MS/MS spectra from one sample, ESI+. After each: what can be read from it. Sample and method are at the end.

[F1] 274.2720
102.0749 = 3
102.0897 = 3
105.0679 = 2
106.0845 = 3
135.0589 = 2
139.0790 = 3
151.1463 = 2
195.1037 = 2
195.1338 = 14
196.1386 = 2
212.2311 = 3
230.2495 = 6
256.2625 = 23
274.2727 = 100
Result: Best ion formula, uncertain: C16H36NO2+. It comes off at 4.8 min.

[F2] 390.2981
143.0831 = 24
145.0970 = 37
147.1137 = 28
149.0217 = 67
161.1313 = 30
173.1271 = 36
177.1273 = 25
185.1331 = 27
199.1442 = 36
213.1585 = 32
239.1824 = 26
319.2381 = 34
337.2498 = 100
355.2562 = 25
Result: Composition C24H40NO3+; not identified further. It comes off at 4.8 min.

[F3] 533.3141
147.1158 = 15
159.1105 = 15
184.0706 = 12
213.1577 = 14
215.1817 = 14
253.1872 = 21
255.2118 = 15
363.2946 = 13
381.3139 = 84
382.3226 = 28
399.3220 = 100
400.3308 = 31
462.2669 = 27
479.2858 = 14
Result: Composition C27H49O8S+; not identified further. This scan alone may not settle the call. It comes off at 4.8 min.

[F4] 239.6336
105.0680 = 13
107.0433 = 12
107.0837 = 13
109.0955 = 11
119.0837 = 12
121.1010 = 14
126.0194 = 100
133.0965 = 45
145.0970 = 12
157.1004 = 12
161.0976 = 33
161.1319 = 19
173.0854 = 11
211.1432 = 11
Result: No confident formula. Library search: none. It comes off at 4.9 min.

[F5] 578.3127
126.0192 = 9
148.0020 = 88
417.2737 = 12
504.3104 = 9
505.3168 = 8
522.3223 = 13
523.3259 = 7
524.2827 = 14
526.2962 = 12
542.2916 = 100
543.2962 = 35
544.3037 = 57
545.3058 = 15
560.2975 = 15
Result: C29H49NNaO7S+; most likely C29H49NO7S as [M+Na]+. No structure assigned. It comes off at 4.9 min.

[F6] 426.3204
119.0842 = 8 (C9H11+)
131.0826 = 8
145.0980 = 8
147.1151 = 9 (C11H15+)
159.1135 = 12
161.1287 = 8
213.1583 = 11
215.1750 = 7
245.1531 = 14
247.1640 = 8
261.1864 = 8
355.2606 = 100 (C24H35O2+ (loss of H9NO3))
356.2654 = 18
373.2733 = 13 (C24H37O3+ (loss of 2 H2O + NH3))
Result: Likely cholic acid, CC(CCC(=O)O)C1CCC2C3C(O)CC4CC(O)CCC4(C)C3CC(O)C12C or a close isomer (C24H40O5, [M+NH4]+). This scan alone may not settle the call. It comes off at 5.0 min.
Possible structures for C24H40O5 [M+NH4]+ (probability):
  0.35 cholic acid, CC(CCC(=O)O)C1CCC2C3C(O)CC4CC(O)CCC4(C)C3CC(O)C12C
  0.18 Muricholic acid, CC(CCC(=O)O)C1CCC2C3C(O)C(O)C4CC(O)CCC4(C)C3CCC12C
  0.04 CC(CCC(=O)O)C1CC(O)C2C3CCC4CC(O)CCC4(C)C3C(O)CC12C
  0.43 none of these

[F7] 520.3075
107.0820 = 33
123.0542 = 57
126.0201 = 75 (C2H8NO3S+)
148.0032 = 98
161.1284 = 44
185.1300 = 34
187.1467 = 41 (C14H19+)
201.1607 = 59
215.1773 = 63 (C16H23+)
236.0571 = 63 (C8H14NO5S+)
255.2064 = 61
321.2570 = 100
464.2771 = 46 (C26H42NO4S+ (loss of C3H4O))
486.2617 = 80 (C28H40NO4S+ (loss of CH6O))
Result: Best ion formula, uncertain: C29H46NO5S+. This ion alone may not settle the call. It comes off at 5.0 min.

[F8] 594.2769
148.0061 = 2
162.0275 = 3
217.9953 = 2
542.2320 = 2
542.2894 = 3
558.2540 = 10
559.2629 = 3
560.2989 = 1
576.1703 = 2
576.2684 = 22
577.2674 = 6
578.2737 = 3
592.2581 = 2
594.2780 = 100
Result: Losses from the precursor: 2 H2O to 558.2540. Ranked ion formulas (unconfirmed): C29H46ClNNaO8+ (60% of fragment height). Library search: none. It comes off at 5.0 min.

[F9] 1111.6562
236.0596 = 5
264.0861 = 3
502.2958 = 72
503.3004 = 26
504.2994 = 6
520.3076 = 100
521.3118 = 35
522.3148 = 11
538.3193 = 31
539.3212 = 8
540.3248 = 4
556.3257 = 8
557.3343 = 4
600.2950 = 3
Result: Best ion formula, uncertain: C58H99N2O14S2+. Much of the strong signal is not assigned to this ion. It comes off at 5.0 min.

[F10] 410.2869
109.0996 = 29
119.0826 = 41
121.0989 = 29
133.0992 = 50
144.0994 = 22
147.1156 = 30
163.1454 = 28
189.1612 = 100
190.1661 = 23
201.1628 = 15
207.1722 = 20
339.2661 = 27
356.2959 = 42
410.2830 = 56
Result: By mass alone: 147.1156 C11H15+, 109.0996 C8H13+. No confident formula. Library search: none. It comes off at 5.0 min.

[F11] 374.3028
135.1137 = 35
147.1147 = 38
149.1302 = 36
159.1144 = 30
161.1310 = 44 (C12H17+)
163.1109 = 29 (C11H15O+)
175.1459 = 50 (C13H19+ (loss of C11H21NO2))
177.1250 = 53
189.1607 = 33
201.1616 = 81 (C15H21+ (loss of C9H19NO2))
215.1779 = 56 (C16H23+ (loss of C8H17NO2))
321.2528 = 56
339.2656 = 94 (C24H35O+ (loss of H2O + NH3))
356.2920 = 100 (C24H38NO+ (loss of H2O))
Result: Best ion formula, uncertain: C24H40NO2+. It comes off at 5.1 min.
Possible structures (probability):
  0.18 CC(CCC(N)=O)C1CCC2C3CC=C4CC(O)CCC4(C)C3CCC12C as [M+H]+
  0.05 CC(CCC(N)=O)C1CCC2C3C(O)CC4CC(O)CCC4(C)C3CCC12C as [M+H-H2O]+
  0.04 CC(CCC(N)=O)C1CCC2C3CC(O)C4CC(O)CCC4(C)C3CCC12C as [M+H-H2O]+ (in silico)
  0.73 none of these

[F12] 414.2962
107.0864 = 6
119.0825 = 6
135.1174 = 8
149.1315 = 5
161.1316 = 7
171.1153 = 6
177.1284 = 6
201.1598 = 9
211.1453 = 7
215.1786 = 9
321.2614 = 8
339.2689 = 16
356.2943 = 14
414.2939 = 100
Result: By mass alone: 171.1153 C13H15+, 161.1316 C12H17+, 149.1315 C11H17+. No confident formula. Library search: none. It comes off at 5.1 min.

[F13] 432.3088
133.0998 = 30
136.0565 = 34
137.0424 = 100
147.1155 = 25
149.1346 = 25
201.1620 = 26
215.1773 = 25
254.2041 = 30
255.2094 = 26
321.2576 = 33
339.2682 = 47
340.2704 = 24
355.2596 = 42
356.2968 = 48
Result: Composition C26H42NO4+; not identified further. It comes off at 5.1 min.

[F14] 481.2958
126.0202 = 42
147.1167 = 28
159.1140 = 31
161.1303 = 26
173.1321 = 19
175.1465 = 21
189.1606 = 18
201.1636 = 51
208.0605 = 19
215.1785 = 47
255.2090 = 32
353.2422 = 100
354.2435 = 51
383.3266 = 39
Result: Best ion formula, uncertain: C27H45O5S+. This scan alone may not settle the call. Much of the strong signal is not assigned to this ion. It comes off at 5.2 min.

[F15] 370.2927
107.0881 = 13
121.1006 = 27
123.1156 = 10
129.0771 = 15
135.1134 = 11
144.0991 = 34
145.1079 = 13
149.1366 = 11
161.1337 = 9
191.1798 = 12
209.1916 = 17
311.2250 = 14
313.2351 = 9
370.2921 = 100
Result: Composition C21H40NO4+; not identified further. It comes off at 5.3 min.

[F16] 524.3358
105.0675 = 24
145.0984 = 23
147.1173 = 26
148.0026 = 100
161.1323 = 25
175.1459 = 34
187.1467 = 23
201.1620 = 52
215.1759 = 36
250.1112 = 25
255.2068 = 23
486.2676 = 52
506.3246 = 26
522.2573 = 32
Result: Best ion formula, uncertain: C29H50NO5S+. This scan alone may not settle the call. It comes off at 5.3 min.

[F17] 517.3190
145.1002 = 10 (C11H13+)
159.1161 = 13 (C12H15+)
201.1617 = 12 (C15H21+)
213.1625 = 21 (C16H21+)
215.1778 = 18 (C16H23+)
227.1763 = 13
255.2079 = 15 (C19H27+)
365.3188 = 39
366.3229 = 10
383.3296 = 42 (C24H47OS+ (loss of C3H2O6))
384.3298 = 11
401.3376 = 14
463.2851 = 100 (C27H43O4S+ (loss of 3 H2O))
464.2872 = 30
Result: C27H49O7S+; most likely C27H48O7S as [M+H]+. No structure assigned. It comes off at 5.3 min.
Possible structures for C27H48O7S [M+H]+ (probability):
  0.13 CC(CCCC(C)C1CCC2C3C(O)CC4CC(O)CCC4(C)C3CC(O)C12C)COS(=O)(=O)O (in silico)
  0.87 none of these

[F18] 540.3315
126.0182 = 17 (C5H4NO3+)
161.1316 = 15 (C12H17+)
175.1461 = 17 (C13H19+)
189.1616 = 11 (C14H21+)
201.1625 = 33 (C15H21+)
215.1786 = 29 (C16H23+)
250.1096 = 16 (C10H20NO4S+)
381.3119 = 35 (C27H41O+ (loss of C2H9NO5S))
441.3317 = 53 (C29H45O3+ (loss of H5NO3S))
442.3334 = 15
459.3431 = 100 (C29H47O4+ (loss of H3NO2S))
460.3464 = 30
506.3272 = 76
507.3311 = 15
Result: Best ion formula, uncertain: C29H50NO6S+. It comes off at 5.3 min.

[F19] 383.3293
107.0834 = 54
145.0994 = 70 (C11H13+)
147.1137 = 82
159.1149 = 70 (C12H15+)
161.1302 = 65
173.1308 = 60 (C13H17+)
201.1613 = 56 (C15H21+ (loss of C12H22O))
213.1598 = 74
215.1761 = 55
227.1790 = 67 (C17H23+ (loss of C10H20O))
255.2137 = 49
257.2248 = 53 (C19H29+ (loss of C8H14O))
365.3178 = 100 (C27H41+ (loss of H2O))
383.3318 = 48 (C27H43O+ (precursor))
Result: C27H43O+; most likely C27H46O3 as [M+H-2H2O]+. No structure assigned. Likely class: Steroids and steroid derivatives. It comes off at 5.4 min.

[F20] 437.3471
112.0863 = 14 (C5H10N3+)
116.0691 = 29 (C5H10NO2+)
147.1153 = 11 (C11H15+)
157.1015 = 10
158.0910 = 59 (C6H12N3O2+)
159.0996 = 17 (C8H15O3+)
175.0905 = 16
175.1211 = 64 (C11H15N2+)
263.2323 = 11 (C13H31N2O3+ (loss of C11H14N2))
303.1188 = 14
365.3158 = 12 (C22H41N2O2+ (loss of C2H4N2O))
378.2972 = 22 (C23H40NO3+ (loss of CH5N3))
421.3307 = 10
437.3434 = 100 (C24H45N4O3+ (precursor))
Result: C24H45N4O3+; most likely C24H44N4O3 as [M+H]+. No structure assigned. It comes off at 5.4 min.

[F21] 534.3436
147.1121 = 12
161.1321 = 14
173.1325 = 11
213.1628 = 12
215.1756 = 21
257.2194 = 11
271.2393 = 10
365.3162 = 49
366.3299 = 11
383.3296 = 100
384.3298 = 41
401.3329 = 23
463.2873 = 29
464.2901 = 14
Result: Best ion formula, uncertain: C27H52NO7S+. This ion alone may not settle the call. It comes off at 5.5 min.

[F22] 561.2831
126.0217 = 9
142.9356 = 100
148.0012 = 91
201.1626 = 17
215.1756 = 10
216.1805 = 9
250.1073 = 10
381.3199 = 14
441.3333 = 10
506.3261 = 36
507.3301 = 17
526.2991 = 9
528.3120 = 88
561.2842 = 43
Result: No confident formula. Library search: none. It comes off at 5.5 min.

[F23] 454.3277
104.1053 = 77 (C5H14NO+)
105.1099 = 4
124.9980 = 30 (C2H6O4P+)
125.9946 = 3
155.0084 = 3
166.0683 = 3
184.0263 = 6
184.0720 = 100 (C5H15NO4P+)
185.0736 = 6
201.0962 = 3
288.2186 = 2
311.2531 = 3
452.3031 = 2
454.3293 = 17 (C22H49NO6P+ (precursor))
Result: Likely the lipid LPC O-14:0 (C22H48NO6P, [M+H]+). It comes off at 5.5 min.

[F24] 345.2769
107.0834 = 12
145.0988 = 10
147.1163 = 12 (C11H15+ (loss of C12H22O2))
159.1141 = 15
161.1302 = 13
173.1292 = 18
187.1467 = 12 (C14H19+ (loss of C9H18O2))
199.1452 = 6
201.1629 = 9 (C15H21+ (loss of C8H16O2))
255.2089 = 100 (C19H27+ (loss of C4H10O2))
256.2101 = 19
273.2138 = 14
309.2367 = 6
309.2605 = 10
Result: Composition C23H37O2+; not identified further. Likely class: Steroids and steroid derivatives. This scan alone may not settle the call. It comes off at 5.5 min.
Possible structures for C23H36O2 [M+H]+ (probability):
  0.35 CC(=O)C(C)C1CCC2C3CC=C4CC(O)CCC4(C)C3CCC12C
  0.04 C=C=CC(O)C1CCC2C3CCC4CC(O)CCC4(C)C3CCC12C
  0.04 CC(=O)C(C)C1CCC2C3CCC4C(CCC5(O)CC45)C3CCC12C
  0.03 CC(C1CO1)C1CCC2C3CC=C4CC(O)CCC4(C)C3CCC12C
  0.54 none of these

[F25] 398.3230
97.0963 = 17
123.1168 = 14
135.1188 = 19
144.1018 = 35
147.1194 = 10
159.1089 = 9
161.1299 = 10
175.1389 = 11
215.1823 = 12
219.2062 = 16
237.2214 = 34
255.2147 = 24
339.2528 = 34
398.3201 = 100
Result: By mass alone: 144.1018 C7H14NO2+, 123.1168 C9H15+. No confident formula. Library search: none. It comes off at 5.6 min.

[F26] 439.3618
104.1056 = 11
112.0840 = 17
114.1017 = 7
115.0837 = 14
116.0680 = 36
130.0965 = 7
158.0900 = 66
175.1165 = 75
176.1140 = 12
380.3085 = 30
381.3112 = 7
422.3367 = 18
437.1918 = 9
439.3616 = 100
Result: Composition C24H47N4O3+; not identified further. This scan alone may not settle the call. It comes off at 5.7 min.

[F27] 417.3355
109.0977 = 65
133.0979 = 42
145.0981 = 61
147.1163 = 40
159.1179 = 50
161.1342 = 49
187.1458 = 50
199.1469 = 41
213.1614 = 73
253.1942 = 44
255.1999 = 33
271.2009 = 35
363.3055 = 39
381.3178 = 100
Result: Composition C27H45O3+; not identified further. This scan alone may not settle the call. It comes off at 5.7 min.

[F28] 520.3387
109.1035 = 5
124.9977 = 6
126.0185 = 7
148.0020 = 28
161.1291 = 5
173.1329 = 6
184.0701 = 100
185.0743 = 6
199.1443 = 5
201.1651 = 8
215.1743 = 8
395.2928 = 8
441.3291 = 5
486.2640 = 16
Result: Composition C26H51NO7P+; not identified further. It comes off at 5.7 min.

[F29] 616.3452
122.0560 = 13
140.0688 = 7 (C7H10NO2+)
152.0694 = 9 (C8H10NO2+)
188.0904 = 47 (C8H14NO4+)
206.0974 = 6
220.0332 = 8
276.0554 = 4
294.0754 = 11
313.2715 = 100 (C19H37O3+)
314.2728 = 25
514.2809 = 7
532.3013 = 14 (C26H47NO8P+ (loss of CH8O4))
533.2799 = 4
562.3120 = 4 (C27H49NO9P+ (loss of 3 H2O))
Result: C27H55NO12P+; most likely C27H54NO12P as [M+H]+. No structure assigned. It comes off at 5.7 min.
Possible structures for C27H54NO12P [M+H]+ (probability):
  0.41 CCCCCCCCCCCCCCCC(=O)OCC(O)COP(=O)(O)OCCNCC1(O)OCC(O)C(O)C1O
  0.13 CCCCCCCCCCCCCCCC(=O)OC(CO)COP(=O)(O)OCCNCC1(O)OCC(O)C(O)C1O
  0.46 none of these

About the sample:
Source given for the study: animalia
Mass spectrometer: maXis
Preparation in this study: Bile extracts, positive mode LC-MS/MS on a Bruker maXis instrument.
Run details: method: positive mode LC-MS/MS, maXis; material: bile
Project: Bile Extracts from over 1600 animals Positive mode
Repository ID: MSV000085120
